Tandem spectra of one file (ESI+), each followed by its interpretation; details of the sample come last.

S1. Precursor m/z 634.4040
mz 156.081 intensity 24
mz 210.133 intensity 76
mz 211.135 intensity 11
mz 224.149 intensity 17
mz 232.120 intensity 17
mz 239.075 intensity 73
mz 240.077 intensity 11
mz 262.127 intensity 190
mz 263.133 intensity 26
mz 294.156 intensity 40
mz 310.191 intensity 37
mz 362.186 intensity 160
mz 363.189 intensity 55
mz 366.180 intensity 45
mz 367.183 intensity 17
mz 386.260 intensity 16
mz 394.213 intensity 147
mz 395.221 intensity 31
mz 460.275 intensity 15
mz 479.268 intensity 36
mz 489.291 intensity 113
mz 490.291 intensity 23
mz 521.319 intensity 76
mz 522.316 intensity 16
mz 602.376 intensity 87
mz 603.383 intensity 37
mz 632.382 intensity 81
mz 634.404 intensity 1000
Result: Neutral losses: CH4O to 602.376. Low-mass fragments fit 156.081 C11H10N+. No formula scored well. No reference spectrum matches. RT = 212 s

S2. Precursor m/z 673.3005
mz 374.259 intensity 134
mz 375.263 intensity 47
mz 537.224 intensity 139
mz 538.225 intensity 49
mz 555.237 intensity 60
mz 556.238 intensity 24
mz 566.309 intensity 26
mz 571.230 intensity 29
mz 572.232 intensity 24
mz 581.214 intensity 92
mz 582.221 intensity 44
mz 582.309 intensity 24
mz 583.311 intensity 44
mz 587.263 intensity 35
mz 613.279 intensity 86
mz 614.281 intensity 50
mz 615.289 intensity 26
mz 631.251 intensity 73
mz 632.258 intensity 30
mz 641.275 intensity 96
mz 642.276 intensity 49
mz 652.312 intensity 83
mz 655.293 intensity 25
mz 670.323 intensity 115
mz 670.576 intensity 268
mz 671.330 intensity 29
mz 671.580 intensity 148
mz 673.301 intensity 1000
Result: Neutral losses: C3H6 to 631.251, C2H4O2 to 613.279. Ion formula C38H42N4NaO6+; adduct and structure open. This scan alone may not settle the call. RT = 345 s

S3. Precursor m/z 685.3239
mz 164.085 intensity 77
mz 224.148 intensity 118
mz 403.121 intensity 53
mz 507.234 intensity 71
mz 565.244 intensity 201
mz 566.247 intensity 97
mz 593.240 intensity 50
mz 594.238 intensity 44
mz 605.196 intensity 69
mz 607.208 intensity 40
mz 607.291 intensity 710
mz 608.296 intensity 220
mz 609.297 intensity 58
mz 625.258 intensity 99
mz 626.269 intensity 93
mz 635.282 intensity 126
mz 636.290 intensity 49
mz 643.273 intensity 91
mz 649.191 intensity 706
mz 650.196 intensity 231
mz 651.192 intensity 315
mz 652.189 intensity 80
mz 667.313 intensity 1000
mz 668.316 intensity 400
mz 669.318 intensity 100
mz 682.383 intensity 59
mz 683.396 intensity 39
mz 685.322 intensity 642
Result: Neutral losses: H2O to 667.313. Best ion formula, uncertain: C38H45N4O8+. RT = 166 s

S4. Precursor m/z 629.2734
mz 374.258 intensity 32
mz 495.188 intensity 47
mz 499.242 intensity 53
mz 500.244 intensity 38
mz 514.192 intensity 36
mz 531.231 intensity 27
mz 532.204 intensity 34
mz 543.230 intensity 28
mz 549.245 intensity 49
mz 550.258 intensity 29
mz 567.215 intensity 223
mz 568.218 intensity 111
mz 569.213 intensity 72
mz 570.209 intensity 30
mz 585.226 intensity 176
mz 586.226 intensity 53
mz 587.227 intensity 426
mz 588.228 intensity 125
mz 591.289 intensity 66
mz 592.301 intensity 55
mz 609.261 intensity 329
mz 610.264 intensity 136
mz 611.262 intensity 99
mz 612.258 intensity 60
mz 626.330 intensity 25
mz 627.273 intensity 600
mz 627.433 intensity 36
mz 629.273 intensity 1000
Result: Neutral losses: H2O to 611.262, C3H6 to 587.227. No formula scored well. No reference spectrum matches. RT = 386 s

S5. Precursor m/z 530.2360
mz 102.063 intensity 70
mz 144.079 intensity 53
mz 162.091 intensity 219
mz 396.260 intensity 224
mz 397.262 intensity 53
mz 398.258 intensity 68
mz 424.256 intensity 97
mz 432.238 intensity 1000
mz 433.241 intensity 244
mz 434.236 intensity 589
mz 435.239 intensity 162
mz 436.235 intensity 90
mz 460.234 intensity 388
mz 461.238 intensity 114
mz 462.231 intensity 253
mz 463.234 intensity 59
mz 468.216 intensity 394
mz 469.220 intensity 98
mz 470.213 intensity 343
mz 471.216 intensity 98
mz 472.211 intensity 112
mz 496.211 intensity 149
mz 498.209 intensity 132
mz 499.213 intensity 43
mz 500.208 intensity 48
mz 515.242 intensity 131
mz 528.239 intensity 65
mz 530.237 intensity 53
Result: Neutral losses: CH4O to 498.209, C2H4O2 to 470.213. No formula scored well. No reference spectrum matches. RT = 300 s

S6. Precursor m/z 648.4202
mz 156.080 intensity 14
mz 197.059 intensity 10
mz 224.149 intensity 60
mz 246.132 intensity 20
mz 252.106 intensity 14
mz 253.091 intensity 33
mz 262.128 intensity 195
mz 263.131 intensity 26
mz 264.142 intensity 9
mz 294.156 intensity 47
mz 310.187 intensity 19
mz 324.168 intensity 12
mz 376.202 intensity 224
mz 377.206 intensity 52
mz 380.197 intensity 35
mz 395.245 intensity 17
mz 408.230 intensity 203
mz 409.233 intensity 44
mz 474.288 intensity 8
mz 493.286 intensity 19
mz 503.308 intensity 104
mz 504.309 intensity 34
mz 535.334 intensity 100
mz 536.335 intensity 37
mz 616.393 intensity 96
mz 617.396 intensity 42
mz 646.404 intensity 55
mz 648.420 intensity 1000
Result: Neutral losses: CH4O to 616.393. Low-mass fragments fit 156.080 C11H10N+. No formula scored well. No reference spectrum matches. RT = 217 s

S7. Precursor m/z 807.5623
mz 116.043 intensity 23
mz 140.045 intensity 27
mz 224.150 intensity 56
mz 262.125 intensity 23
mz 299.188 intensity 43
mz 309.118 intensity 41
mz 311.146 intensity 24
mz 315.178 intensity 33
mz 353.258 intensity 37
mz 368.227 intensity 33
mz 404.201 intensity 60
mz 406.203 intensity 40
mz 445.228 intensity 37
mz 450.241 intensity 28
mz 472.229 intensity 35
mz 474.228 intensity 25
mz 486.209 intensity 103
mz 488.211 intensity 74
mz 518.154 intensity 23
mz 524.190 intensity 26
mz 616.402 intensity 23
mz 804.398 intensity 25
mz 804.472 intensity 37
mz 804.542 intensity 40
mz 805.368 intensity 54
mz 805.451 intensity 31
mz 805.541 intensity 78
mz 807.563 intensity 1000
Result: Low-mass fragments fit 140.045 C5H6N3O2+. No formula scored well. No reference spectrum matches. RT = 255 s

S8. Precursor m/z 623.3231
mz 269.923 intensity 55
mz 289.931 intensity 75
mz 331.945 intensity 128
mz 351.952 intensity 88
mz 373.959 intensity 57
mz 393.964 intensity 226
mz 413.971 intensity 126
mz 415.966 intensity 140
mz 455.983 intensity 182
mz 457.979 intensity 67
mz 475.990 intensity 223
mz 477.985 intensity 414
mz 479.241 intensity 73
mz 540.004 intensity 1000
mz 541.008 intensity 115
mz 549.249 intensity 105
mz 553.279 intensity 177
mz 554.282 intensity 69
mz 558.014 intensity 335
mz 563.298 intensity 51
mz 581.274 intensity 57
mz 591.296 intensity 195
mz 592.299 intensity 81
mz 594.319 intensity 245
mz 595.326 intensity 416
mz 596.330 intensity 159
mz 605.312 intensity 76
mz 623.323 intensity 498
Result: Neutral losses: CO to 595.326, CH4O to 591.296. No formula scored well. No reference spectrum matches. RT = 354 s

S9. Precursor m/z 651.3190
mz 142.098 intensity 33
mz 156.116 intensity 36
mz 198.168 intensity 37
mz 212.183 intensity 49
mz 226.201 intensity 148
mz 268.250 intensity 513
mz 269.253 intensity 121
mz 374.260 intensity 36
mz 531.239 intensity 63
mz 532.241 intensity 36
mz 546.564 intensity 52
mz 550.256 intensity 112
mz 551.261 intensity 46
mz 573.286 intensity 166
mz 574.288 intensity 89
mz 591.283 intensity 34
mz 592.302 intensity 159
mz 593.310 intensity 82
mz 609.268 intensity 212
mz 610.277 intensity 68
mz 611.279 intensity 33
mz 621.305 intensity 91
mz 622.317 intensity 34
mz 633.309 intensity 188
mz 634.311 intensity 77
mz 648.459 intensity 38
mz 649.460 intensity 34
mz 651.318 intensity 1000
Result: Neutral losses: H2O to 633.309. Main product ions: 633.309 C38H41N4O5+, 621.305 C37H41N4O5+, 593.310 C36H41N4O4+, 573.286 C36H37N4O3+, 531.239 C33H31N4O3+, 142.098 C6H12N3O+. Best ion formula, uncertain: C38H43N4O6+. RT = 366 s

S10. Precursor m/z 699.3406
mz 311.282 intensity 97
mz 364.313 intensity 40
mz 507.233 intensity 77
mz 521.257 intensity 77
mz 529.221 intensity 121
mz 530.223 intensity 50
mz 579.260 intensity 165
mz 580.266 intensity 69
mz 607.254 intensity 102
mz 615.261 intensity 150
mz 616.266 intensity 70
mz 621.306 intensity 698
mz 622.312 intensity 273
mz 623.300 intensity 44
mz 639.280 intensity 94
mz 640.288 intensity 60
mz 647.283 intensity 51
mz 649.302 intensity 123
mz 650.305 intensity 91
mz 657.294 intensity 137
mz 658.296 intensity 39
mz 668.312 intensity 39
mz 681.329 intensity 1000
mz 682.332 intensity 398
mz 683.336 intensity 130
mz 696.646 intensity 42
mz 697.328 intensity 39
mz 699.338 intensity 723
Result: Neutral losses: H2O to 681.329, C3H6 to 657.294. Ion C39H47N4O8+, likely [M+H]+ of C39H46N4O8; structure open. RT = 316 s

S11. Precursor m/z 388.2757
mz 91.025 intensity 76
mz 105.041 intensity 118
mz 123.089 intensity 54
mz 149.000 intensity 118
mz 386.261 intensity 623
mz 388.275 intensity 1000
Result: Best ion formula, uncertain: C26H34N3+. Another ion of the same compound would help confirm this. RT = 233 s

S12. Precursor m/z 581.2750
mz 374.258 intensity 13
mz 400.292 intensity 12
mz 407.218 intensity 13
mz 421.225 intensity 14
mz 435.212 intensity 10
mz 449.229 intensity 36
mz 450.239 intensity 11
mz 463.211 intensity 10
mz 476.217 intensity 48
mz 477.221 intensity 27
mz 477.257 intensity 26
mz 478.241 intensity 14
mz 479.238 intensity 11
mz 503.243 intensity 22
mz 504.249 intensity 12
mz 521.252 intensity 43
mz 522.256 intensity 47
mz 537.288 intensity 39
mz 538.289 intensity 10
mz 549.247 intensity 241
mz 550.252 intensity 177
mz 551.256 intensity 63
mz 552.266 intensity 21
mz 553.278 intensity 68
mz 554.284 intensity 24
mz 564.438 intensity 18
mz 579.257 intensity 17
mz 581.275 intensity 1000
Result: Neutral losses: CO to 553.278, CH4O to 549.247, C2H4O2 to 521.252. Best ion formula, uncertain: C34H37N4O5+. This scan alone may not settle the call. RT = 305 s

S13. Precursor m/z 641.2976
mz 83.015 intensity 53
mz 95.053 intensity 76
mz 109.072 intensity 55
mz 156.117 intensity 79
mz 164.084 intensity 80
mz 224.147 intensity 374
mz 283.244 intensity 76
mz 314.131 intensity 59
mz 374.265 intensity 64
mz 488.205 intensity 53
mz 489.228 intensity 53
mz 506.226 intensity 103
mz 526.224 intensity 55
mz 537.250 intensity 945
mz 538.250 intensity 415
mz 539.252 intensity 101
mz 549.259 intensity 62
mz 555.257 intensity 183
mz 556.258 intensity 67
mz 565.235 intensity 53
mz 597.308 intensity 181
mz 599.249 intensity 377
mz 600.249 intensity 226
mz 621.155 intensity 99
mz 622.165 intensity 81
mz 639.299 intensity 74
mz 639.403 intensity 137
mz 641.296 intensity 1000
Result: Neutral losses: C3H6 to 599.249, CO2 to 597.308. No formula scored well. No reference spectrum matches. RT = 228 s

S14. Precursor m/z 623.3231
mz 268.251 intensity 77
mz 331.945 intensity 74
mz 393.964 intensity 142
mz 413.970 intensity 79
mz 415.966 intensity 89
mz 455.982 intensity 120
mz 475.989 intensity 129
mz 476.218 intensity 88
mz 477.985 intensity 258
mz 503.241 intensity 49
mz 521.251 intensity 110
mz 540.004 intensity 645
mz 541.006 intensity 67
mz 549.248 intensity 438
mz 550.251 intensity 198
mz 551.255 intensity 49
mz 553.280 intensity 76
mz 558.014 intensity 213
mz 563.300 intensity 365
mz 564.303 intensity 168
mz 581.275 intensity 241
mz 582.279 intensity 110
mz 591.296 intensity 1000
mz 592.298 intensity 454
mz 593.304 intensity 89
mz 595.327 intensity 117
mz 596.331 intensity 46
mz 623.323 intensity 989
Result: Neutral losses: CO to 595.327, CH4O to 591.296, C3H6 to 581.275, C2H4O2 to 563.300. Peaks explained: 591.296 C36H39N4O4+, 581.275 C34H37N4O5+, 563.300 C35H39N4O3+, 549.248 C33H33N4O4+. Ion C37H43N4O5+, likely [M+H]+ of C37H42N4O5; structure open. RT = 377 s

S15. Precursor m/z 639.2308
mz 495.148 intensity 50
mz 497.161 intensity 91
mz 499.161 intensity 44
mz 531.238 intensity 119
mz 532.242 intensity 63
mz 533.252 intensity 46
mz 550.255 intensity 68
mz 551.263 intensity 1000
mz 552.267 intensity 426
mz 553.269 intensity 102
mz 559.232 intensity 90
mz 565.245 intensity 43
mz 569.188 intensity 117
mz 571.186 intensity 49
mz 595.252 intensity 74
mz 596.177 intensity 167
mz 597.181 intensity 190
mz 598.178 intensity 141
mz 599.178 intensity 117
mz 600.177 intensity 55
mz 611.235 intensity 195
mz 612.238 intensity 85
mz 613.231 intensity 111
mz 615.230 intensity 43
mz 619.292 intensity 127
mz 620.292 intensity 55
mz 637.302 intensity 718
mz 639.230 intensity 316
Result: Neutral losses: CO to 611.235, C3H6 to 597.181. No formula scored well. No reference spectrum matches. RT = 305 s

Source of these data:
Species: Moorena bouillonii
Acquired on: impact HD
Latitude and longitude as deposited: 10.57 N, 72.63 E
Extract: dichloromethane-methanol (2:1)
Material: cyanobacterial biomass
Shrimp association: shrimp
Setting: Lakshadweep Islands
Title: Moorena bouillonii extracts
Repository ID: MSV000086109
